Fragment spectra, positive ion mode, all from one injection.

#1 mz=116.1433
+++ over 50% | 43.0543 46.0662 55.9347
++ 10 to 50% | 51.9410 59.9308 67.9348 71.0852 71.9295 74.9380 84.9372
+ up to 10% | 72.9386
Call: Composition C7H18N+; not identified further. Some main peaks are unassigned, so the spectrum may be mixed.

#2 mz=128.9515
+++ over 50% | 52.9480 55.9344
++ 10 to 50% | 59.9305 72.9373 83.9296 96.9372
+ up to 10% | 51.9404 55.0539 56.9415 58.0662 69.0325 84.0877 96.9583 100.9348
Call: Likely inorganic or metal-containing ion.

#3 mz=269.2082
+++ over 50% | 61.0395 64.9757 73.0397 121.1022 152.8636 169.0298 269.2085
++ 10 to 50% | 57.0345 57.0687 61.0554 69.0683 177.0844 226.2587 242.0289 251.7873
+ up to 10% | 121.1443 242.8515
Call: Small ions: 57.0687 C4H9+.

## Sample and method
Species: Homo sapiens
MS platform: 6545 Q-TOF LC/MS
Dataset: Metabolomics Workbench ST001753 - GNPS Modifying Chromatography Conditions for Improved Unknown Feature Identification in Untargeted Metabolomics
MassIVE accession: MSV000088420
